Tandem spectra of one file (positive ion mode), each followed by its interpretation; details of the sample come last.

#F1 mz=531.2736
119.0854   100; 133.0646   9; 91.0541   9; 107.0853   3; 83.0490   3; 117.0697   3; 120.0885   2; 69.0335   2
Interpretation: Formula candidates: C33H39O6+ 0.79; C25H43N2O8S+ 0.09. If C33H39O6+: peaks explained: 133.0646 C9H9O+, 119.0854 C9H11+, 91.0541 C7H7+. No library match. Energy setting: 27.5.

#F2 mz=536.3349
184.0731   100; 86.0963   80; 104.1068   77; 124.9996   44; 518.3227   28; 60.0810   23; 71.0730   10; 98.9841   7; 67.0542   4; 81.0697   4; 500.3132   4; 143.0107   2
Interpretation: Tentatively the lipid LPC 18:2;O (C26H50NO8P, [M+H]+). Energy setting: 27.5.
Assigned peaks: 60.0810 C3H10N+; 86.0963 C5H12N+; 98.9841 H4O4P+; 104.1068 C5H14NO+; 124.9996 C2H6O4P+; 184.0731 C5H15NO4P+; 518.3227 C26H49NO7P+ loss of H2O

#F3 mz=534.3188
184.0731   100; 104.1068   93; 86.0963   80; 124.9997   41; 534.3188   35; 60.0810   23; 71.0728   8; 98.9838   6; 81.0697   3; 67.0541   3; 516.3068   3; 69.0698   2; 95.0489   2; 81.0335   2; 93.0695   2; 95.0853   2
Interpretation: Likely the lipid PC 18:2 (C26H48NO8P, [M+H]+). Energy setting: 27.5.
Assigned peaks: 60.0810 C3H10N+; 86.0963 C5H12N+; 98.9838 H4O4P+; 104.1068 C5H14NO+; 124.9997 C2H6O4P+; 184.0731 C5H15NO4P+; 534.3188 precursor

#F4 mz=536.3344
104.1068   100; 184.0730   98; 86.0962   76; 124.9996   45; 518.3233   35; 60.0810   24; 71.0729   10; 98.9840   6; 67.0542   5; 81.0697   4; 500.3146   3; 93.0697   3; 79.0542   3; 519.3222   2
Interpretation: Tentatively the lipid LPC 18:2;O (C26H50NO8P, [M+H]+). Energy setting: 27.5.
Assigned peaks: 60.0810 C3H10N+; 67.0542 C5H7+; 81.0697 C6H9+; 86.0962 C5H12N+; 98.9840 H4O4P+; 104.1068 C5H14NO+; 124.9996 C2H6O4P+; 184.0730 C5H15NO4P+; 518.3233 C26H49NO7P+ loss of H2O

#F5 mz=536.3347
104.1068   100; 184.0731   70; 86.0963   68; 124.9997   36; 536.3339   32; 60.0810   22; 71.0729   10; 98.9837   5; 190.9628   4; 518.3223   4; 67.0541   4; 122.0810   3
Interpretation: Tentatively the lipid LPC 18:2;O (C26H50NO8P, [M+H]+). Energy setting: 27.5.
Assigned peaks: 60.0810 C3H10N+; 86.0963 C5H12N+; 98.9837 H4O4P+; 104.1068 C5H14NO+; 124.9997 C2H6O4P+; 184.0731 C5H15NO4P+; 518.3223 C26H49NO7P+ loss of H2O; 536.3339 precursor

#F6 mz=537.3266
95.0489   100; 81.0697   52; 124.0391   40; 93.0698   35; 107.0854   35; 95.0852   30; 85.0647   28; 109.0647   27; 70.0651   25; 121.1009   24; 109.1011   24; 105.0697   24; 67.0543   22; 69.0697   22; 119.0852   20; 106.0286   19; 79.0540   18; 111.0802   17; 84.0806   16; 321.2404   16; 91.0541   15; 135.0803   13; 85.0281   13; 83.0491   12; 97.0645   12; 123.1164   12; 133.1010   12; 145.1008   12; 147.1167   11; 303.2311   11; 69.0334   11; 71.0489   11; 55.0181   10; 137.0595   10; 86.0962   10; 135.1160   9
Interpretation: Small ions: 147.1167 C11H15+, 145.1008 C11H13+, 135.0803 C9H11O+, 133.1010 C10H13+, 124.0391 C6H6NO2+, 123.1164 C9H15+, 121.1009 C9H13+, 119.0852 C9H11+, 111.0802 C7H11O+, 109.1011 C8H13+, 109.0647 C7H9O+, 107.0854 C8H11+, 105.0697 C8H9+, 97.0645 C6H9O+, 95.0852 C7H11+, 95.0489 C6H7O+, 93.0698 C7H9+, 91.0541 C7H7+, 86.0962 C5H12N+, 85.0647 C5H9O+, 85.0281 C4H5O2+, 84.0806 C5H10N+, 83.0491 C5H7O+, 81.0697 C6H9+, 79.0540 C6H7+, 71.0489 C4H7O+, 70.0651 C4H8N+, 69.0697 C5H9+, 69.0334 C4H5O+, 67.0543 C5H7+, 55.0181 C3H3O+. Formula: undetermined. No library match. Energy setting: 27.5.

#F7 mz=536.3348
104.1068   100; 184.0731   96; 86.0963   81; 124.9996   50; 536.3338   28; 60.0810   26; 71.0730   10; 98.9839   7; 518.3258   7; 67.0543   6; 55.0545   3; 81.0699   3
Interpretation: Tentatively the lipid LPC 18:2;O (C26H50NO8P, [M+H]+). Energy setting: 27.5.
Assigned peaks: 60.0810 C3H10N+; 67.0543 C5H7+; 86.0963 C5H12N+; 98.9839 H4O4P+; 104.1068 C5H14NO+; 124.9996 C2H6O4P+; 184.0731 C5H15NO4P+; 536.3338 precursor

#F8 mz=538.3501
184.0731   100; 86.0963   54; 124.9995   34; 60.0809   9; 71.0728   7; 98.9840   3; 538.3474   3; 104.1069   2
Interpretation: Likely formula C26H52NO8P ([M+H]+, ion C26H53NO8P+). Likely class: Glycerophospholipids. Energy setting: 27.5.
Assigned peaks: 60.0809 C3H10N+; 86.0963 C5H12N+; 124.9995 C2H6O4P+; 184.0731 C5H15NO4P+; 538.3474 precursor

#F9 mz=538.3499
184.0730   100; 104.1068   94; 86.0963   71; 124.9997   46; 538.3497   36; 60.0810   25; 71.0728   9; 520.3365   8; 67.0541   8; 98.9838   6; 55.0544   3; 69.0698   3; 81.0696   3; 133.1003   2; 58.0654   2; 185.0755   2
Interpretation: Likely the lipid LPC 18:1;O (C26H52NO8P, [M+H]+). Energy setting: 27.5.
Assigned peaks: 60.0810 C3H10N+; 67.0541 C5H7+; 86.0963 C5H12N+; 98.9838 H4O4P+; 104.1068 C5H14NO+; 124.9997 C2H6O4P+; 184.0730 C5H15NO4P+; 538.3497 precursor

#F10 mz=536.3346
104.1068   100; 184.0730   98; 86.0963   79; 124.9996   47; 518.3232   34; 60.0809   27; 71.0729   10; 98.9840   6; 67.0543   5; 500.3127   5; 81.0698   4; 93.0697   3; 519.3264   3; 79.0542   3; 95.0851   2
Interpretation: Tentatively the lipid LPC 18:2;O (C26H50NO8P, [M+H]+). Energy setting: 27.5.
Assigned peaks: 60.0809 C3H10N+; 67.0543 C5H7+; 86.0963 C5H12N+; 98.9840 H4O4P+; 104.1068 C5H14NO+; 124.9996 C2H6O4P+; 184.0730 C5H15NO4P+; 500.3127 C26H47NO6P+ loss of 2 H2O; 518.3232 C26H49NO7P+ loss of H2O

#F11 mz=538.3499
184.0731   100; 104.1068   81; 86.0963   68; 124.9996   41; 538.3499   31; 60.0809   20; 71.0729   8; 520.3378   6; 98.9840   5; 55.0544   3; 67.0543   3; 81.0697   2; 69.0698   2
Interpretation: Likely the lipid LPC 18:1;O (C26H52NO8P, [M+H]+). Energy setting: 27.5.
Assigned peaks: 60.0809 C3H10N+; 86.0963 C5H12N+; 98.9840 H4O4P+; 104.1068 C5H14NO+; 124.9996 C2H6O4P+; 184.0731 C5H15NO4P+; 520.3378 C26H51NO7P+ loss of H2O; 538.3499 precursor

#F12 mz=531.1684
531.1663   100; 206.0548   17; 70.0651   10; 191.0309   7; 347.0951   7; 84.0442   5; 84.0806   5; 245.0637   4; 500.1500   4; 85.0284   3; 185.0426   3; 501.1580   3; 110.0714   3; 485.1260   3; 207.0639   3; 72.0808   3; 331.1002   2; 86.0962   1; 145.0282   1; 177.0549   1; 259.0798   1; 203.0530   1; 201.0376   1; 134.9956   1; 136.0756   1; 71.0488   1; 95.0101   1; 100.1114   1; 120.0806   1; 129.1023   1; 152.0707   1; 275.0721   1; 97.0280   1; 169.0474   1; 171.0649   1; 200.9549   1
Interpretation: Losses from the precursor: CH2O to 501.1580, C2H6O to 485.1260, C12H20O10 to 207.0639. Small ions: 152.0707 C8H10NO2+, 136.0756 C8H10NO+, 129.1023 C6H13N2O+, 120.0806 C8H10N+, 110.0714 C5H8N3+, 100.1114 C6H14N+, 86.0962 C5H12N+, 85.0284 C4H5O2+, 84.0806 C5H10N+, 84.0442 C4H6NO+, 72.0808 C4H10N+, 71.0488 C4H7O+, 70.0651 C4H8N+. Formula candidates: C19H27N6O12+ 0.18. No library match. Energy setting: 27.5.

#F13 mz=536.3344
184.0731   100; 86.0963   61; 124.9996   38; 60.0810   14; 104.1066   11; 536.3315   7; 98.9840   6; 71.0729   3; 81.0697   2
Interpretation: Likely formula C26H50NO8P ([M+H]+, ion C26H51NO8P+). Likely class: Glycerophospholipids. Energy setting: 27.5.
Assigned peaks: 60.0810 C3H10N+; 86.0963 C5H12N+; 98.9840 H4O4P+; 104.1066 C5H14NO+; 124.9996 C2H6O4P+; 184.0731 C5H15NO4P+; 536.3315 precursor

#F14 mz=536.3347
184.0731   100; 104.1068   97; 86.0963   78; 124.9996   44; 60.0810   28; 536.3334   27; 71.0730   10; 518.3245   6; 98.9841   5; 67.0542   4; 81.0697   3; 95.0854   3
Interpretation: Tentatively the lipid LPC 18:2;O (C26H50NO8P, [M+H]+). Energy setting: 27.5.
Assigned peaks: 60.0810 C3H10N+; 86.0963 C5H12N+; 98.9841 H4O4P+; 104.1068 C5H14NO+; 124.9996 C2H6O4P+; 184.0731 C5H15NO4P+; 518.3245 C26H49NO7P+ loss of H2O; 536.3334 precursor

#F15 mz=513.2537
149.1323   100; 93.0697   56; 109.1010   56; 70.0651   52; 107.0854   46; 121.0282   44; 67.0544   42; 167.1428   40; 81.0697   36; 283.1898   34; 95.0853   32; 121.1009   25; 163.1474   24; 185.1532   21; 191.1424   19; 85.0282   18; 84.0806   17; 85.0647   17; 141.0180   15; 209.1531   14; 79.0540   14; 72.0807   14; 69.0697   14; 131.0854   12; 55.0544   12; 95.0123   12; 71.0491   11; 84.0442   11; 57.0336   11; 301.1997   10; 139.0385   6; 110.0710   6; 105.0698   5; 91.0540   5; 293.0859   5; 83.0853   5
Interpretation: Small ions: 167.1428 C11H19O+, 163.1474 C12H19+, 149.1323 C11H17+, 141.0180 C6H5O4+, 139.0385 C7H7O3+, 131.0854 C10H11+, 121.1009 C9H13+, 110.0710 C5H8N3+, 109.1010 C8H13+, 107.0854 C8H11+, 105.0698 C8H9+, 95.0853 C7H11+, 95.0123 C5H3O2+, 93.0697 C7H9+, 91.0540 C7H7+, 85.0647 C5H9O+, 85.0282 C4H5O2+, 84.0806 C5H10N+, 84.0442 C4H6NO+, 81.0697 C6H9+, 79.0540 C6H7+, 72.0807 C4H10N+, 71.0491 C4H7O+, 70.0651 C4H8N+, 69.0697 C5H9+, 67.0544 C5H7+, 57.0336 C3H5O+, 55.0544 C4H7+. Formula: undetermined. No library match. Energy setting: 27.5.

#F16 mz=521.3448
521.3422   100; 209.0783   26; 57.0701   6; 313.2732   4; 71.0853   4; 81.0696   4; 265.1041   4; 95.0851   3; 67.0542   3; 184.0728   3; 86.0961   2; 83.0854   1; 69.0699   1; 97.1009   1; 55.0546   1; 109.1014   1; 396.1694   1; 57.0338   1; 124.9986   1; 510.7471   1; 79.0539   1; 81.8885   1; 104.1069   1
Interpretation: Tentative composition C28H50NaO7+. Energy setting: 27.5.
Assigned peaks: 57.0701 C4H9+; 67.0542 C5H7+; 69.0699 C5H9+; 71.0853 C5H11+; 81.0696 C6H9+; 83.0854 C6H11+; 95.0851 C7H11+; 97.1009 C7H13+; 184.0728 C9H12O4+•; 209.0783 C9H14NaO4+; 265.1041 C12H18NaO5+; 313.2732 C19H37O3+; 521.3422 precursor

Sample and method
Study organism: Triticum aestivum
Mass spectrometer: Q Exactive
Dataset: Reference metabolome of Triticum aestivum, several tissues, redundant spectra removed
